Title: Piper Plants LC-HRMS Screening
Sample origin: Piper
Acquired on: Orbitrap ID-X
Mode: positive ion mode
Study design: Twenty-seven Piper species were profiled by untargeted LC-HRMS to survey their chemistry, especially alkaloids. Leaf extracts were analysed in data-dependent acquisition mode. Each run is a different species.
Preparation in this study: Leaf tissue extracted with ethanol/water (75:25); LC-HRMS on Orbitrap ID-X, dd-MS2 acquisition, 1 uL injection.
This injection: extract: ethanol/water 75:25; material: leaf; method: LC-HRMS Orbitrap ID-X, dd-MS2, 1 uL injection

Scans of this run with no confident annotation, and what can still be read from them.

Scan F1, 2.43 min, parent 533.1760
147.0437 4
159.0854 2
215.2633 2
297.0872 3
325.1180 22 C18H17N2O4+
353.1128 15 C19H17N2O5+
371.1233 100 C19H19N2O6+
Which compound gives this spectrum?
Tentative composition C25H29N2O11+. Estimated probability 0.79.

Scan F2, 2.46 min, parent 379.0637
119.0488 5 C8H7O+
147.0437 100 C9H7O2+
169.0258 20 C9H6NaO2+
233.0269 45 C6H10NaO8+
Identity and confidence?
Tentatively Coumaroyl + C6H9O8, O=C(C=Cc1ccc(O)cc1)OC(C(=O)O)C(O)C(O)C(O)C(=O)O (C15H16O10, [M+Na]+). Estimated probability 0.67.
Candidates for C15H16O10 [M+Na]+, with the chance of each: Coumaroyl + C6H9O8, O=C(C=Cc1ccc(O)cc1)OC(C(=O)O)C(O)C(O)C(O)C(=O)O 0.67 | other 0.33

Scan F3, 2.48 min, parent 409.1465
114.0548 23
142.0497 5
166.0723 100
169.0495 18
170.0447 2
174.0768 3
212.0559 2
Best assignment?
Fragments with one fitting formula: 169.0495 C8H9O4+, 166.0723 C6H8N5O+, 142.0497 C6H8NO3+, 114.0548 C5H8NO2+. Tentative formulas, best first: C16H21N6O7+, score 0.38. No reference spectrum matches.

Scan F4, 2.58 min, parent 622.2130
123.0436 24 C7H7O2+
130.0646 3
267.0652 3
273.0755 21 C15H13O5+
275.3153 2
285.0755 6 C16H13O5+
291.0865 100 C15H15O6+
291.1238 4
297.0760 3
407.1104 3
Identity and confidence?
Tentative composition C29H36NO14+. Estimated probability 0.66.

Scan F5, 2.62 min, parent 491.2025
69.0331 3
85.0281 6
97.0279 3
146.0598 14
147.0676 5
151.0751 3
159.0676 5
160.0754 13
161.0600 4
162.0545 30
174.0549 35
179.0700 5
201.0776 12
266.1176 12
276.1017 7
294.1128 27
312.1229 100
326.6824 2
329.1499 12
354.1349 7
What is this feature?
Losses from the precursor: C6H10O5 to 329.1499. Fragments with one fitting formula: 85.0281 C4H5O2+. Tentative formulas, best first: C24H31N2O9+, score 0.50. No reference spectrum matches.

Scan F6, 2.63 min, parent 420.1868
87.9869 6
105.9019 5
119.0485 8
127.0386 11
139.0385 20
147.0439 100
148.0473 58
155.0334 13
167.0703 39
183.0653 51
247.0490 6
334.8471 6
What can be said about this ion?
Fragments with one fitting formula: 167.0703 C9H11O3+, 139.0385 C7H7O3+, 127.0386 C6H7O3+. No formula scored well. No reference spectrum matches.

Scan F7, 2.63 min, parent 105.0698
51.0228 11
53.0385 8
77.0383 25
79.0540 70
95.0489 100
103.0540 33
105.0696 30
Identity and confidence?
The ion is C8H9+.

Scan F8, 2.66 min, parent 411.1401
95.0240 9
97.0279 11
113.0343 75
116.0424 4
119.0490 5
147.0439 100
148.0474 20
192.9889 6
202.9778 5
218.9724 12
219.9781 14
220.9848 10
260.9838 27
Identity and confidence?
Fragments with one fitting formula: 113.0343 C4H5N2O2+, 95.0240 C4H3N2O+. No formula scored well. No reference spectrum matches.

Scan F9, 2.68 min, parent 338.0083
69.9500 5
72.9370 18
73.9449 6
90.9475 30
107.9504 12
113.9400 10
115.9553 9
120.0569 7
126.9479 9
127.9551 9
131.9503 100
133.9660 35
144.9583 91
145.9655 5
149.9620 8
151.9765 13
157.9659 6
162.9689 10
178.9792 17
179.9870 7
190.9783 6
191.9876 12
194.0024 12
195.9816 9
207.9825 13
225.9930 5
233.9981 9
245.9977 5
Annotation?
Reads as inorganic or metal-containing ion. Estimated probability 0.80.

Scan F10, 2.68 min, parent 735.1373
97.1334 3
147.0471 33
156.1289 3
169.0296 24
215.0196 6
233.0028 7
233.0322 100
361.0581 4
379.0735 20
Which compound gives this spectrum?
The ion is C30H32NaO20+. This ion alone may not settle the call. Much of the strong signal is not assigned to this ion.

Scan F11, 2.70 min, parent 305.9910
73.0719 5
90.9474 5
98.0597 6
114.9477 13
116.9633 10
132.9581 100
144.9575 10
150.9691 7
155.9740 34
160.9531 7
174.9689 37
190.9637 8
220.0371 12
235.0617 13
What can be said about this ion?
Reads as inorganic or metal-containing ion. Estimated probability 0.80.

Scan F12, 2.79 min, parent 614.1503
139.0385 68 C7H7O3+
228.0643 5 C13H10NO3+
257.0679 8
266.0450 8 C15H8NO4+
268.0604 13 C15H10NO4+
270.0405 9
274.0710 13 C14H12NO5+
284.0554 19 C15H10NO5+
286.0707 12 C15H12NO5+
294.0411 7
296.0553 45 C16H10NO5+
308.0548 13 C17H10NO5+
310.0705 16 C17H12NO5+
312.0501 13 C16H10NO6+
314.0656 43 C16H12NO6+
328.0810 5 C17H14NO6+
336.0492 15 C18H10NO6+
336.0889 5
346.0714 7 C20H12NO5+
364.0817 5 C20H14NO6+
374.0662 10 C21H12NO6+
388.0816 9 C22H14NO6+
392.0766 26 C21H14NO7+
406.0914 26 C22H16NO7+
410.0873 8 C21H16NO8+
416.0782 12
434.0869 100 C23H16NO8+
452.0970 16 C23H18NO9+
What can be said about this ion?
Ion C29H28NO14+, likely [M+H]+ of C29H27NO14; structure open. Estimated probability 0.78.

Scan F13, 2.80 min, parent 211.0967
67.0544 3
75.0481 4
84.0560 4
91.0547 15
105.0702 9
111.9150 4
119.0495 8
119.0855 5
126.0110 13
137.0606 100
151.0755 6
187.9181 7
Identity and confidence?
The ion is C11H15O4+. This scan alone may not settle the call.

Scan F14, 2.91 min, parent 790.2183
240.0657 4
254.0441 13 C14H8NO4+
266.0452 2
268.0600 29 C15H10NO4+
278.0422 2
284.0557 12 C15H10NO5+
296.0550 41 C16H10NO5+
308.0531 2
314.0658 100 C16H12NO6+
320.0568 2
326.0641 2
374.0994 3
384.0875 3
400.0827 2
402.0959 6 C23H16NO6+
412.0793 4
418.0903 5 C23H16NO7+
420.1042 2
430.0906 9 C24H16NO7+
448.1023 41 C24H18NO8+
448.1691 3
466.1131 5 C24H20NO9+
Best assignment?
Tentative composition C36H40NO19+. Estimated probability 0.76.

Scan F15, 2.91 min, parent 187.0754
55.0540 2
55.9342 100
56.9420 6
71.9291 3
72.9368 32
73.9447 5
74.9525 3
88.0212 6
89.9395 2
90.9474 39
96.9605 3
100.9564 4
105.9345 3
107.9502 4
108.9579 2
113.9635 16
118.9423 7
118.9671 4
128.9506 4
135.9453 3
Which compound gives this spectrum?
Reads as inorganic or metal-containing ion. Estimated probability 0.80.

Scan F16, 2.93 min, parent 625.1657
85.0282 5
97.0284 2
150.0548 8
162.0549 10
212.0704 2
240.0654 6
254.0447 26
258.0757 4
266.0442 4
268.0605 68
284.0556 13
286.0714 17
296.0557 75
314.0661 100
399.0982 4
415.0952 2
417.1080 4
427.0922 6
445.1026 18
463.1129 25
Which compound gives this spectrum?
Losses from the precursor: C6H10O5 to 463.1129, C6H12O6 to 445.1026. Fragments with one fitting formula: 85.0282 C4H5O2+. Tentative formulas, best first: C30H29N2O13+, score 0.24. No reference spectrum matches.

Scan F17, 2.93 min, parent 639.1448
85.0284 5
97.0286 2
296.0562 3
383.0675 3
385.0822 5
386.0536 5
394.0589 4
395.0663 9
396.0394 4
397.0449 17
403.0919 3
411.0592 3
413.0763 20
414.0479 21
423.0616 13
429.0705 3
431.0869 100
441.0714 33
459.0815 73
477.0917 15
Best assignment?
Losses from the precursor: C6H10O5 to 477.0917, C6H12O6 to 459.0815. No formula scored well. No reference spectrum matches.

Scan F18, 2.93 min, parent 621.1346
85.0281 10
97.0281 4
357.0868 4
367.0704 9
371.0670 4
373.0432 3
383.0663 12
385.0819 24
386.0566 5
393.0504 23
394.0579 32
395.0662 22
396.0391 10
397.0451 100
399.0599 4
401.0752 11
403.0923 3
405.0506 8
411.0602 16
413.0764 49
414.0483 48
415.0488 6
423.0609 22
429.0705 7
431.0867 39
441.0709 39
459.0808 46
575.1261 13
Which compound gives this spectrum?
Losses from the precursor: C6H10O5 to 459.0808, C6H12O6 to 441.0709. Fragments with one fitting formula: 85.0281 C4H5O2+. Tentative formulas, best first: C21H35O17P2+, score 0.29. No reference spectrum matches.

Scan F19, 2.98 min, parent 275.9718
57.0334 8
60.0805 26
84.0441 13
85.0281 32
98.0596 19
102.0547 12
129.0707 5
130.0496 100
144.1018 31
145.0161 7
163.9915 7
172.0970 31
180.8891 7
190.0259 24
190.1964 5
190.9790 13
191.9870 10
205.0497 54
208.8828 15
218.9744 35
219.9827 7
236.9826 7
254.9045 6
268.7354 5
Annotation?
Fragments with one fitting formula: 60.0805 C3H10N+, 57.0334 C3H5O+. No formula scored well. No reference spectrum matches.
